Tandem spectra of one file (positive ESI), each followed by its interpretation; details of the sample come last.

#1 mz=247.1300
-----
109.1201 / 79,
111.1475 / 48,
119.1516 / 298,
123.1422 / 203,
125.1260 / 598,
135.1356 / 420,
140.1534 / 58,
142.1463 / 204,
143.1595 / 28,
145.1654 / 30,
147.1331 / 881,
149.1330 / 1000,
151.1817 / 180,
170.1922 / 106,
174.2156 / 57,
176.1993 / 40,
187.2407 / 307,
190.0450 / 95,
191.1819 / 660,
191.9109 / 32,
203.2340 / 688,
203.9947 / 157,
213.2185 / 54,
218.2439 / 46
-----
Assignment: Ion formula C13H20NaO3+; adduct and structure open. Another ion of the same compound would help confirm this. Some main peaks are unassigned, so the spectrum may be mixed. RT 7.7 min.

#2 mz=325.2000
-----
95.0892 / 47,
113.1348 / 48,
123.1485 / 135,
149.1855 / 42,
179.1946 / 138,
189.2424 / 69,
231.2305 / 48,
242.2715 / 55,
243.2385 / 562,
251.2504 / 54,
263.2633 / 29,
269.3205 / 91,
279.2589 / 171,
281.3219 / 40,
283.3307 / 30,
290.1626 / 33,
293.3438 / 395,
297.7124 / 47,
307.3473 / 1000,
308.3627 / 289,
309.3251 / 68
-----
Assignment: Tentative composition C18H29O5+. This scan alone may not settle the call. Some main peaks are unassigned, so the spectrum may be mixed. RT 7.3 min.

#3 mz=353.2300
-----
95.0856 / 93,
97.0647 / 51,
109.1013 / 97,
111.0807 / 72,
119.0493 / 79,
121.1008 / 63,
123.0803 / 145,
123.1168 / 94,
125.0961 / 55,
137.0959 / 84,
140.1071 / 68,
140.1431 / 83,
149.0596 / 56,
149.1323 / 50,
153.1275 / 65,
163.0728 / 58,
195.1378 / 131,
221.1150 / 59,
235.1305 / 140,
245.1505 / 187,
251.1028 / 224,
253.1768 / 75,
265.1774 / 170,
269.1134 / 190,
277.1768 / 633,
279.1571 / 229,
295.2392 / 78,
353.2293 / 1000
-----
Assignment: Fragments with one fitting formula: 149.1323 C11H17+, 140.1431 C9H18N+, 123.1168 C9H15+, 121.1008 C9H13+, 109.1013 C8H13+, 95.0856 C7H11+. No confident formula. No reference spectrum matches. RT 7.5 min.

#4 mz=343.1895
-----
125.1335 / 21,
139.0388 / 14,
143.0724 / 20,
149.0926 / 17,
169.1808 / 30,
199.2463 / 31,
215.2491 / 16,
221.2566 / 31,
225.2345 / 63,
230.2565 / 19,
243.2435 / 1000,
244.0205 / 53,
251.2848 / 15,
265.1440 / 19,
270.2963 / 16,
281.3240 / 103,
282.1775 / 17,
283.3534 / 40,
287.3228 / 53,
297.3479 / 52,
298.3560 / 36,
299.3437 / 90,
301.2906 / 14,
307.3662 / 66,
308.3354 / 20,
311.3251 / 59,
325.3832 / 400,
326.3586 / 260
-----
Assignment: Tentative composition C14H32O7P+. This scan alone may not settle the call. Some main peaks are unassigned, so the spectrum may be mixed. RT 7.3 min.

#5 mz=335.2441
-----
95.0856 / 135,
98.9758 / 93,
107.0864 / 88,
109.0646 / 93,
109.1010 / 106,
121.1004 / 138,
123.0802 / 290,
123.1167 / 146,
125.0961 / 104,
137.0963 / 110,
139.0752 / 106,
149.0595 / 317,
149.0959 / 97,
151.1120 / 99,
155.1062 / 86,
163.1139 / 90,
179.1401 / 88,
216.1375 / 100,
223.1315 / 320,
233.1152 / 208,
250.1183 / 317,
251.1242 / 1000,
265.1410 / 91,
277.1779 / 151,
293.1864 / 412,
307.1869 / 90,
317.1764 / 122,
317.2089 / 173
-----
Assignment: Fragments with one fitting formula: 123.1167 C9H15+, 121.1004 C9H13+, 109.1010 C8H13+, 107.0864 C8H11+, 95.0856 C7H11+. No confident formula. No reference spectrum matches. RT 7.2 min.

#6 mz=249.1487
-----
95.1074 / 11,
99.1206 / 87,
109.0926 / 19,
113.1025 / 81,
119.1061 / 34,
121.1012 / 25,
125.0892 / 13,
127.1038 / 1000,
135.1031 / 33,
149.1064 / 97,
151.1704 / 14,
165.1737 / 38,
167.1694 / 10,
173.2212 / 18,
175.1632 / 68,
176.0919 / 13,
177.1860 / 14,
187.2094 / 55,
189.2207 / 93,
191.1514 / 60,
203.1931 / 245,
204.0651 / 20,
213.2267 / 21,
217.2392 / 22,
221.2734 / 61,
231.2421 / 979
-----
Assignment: Ion formula C15H21O3+; adduct and structure open. This scan alone may not settle the call. Some main peaks are unassigned, so the spectrum may be mixed. RT 7.5 min.

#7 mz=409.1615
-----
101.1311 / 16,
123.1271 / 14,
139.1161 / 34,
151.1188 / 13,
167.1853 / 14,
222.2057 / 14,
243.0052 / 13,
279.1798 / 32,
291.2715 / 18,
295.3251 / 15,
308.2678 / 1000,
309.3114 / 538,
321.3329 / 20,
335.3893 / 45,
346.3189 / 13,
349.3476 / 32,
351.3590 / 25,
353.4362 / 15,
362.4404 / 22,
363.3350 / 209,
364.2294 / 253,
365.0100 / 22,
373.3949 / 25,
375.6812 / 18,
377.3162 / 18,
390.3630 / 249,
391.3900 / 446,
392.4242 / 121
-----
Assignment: Tentative composition C22H26NaO6+. Some main peaks are unassigned, so the spectrum may be mixed. RT 7.4 min.

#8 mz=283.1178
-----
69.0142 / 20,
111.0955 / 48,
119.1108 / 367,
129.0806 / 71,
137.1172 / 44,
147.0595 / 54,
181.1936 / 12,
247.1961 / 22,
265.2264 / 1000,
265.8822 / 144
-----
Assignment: Tentative composition C14H19O6+. This scan alone may not settle the call. Some main peaks are unassigned, so the spectrum may be mixed. RT 7.3 min.

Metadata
Organism: Homo sapiens
Instrument: LTQ Orbitrap Velos
Study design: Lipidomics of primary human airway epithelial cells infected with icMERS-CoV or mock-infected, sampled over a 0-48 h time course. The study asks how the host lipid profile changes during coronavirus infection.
This injection: time: 48 h; method: lipidomics LC-MS/MS positive mode, HSS T3 column, LTQ Orbitrap Velos; treatment: mock infection; material: primary human airway epithelial cells
Title: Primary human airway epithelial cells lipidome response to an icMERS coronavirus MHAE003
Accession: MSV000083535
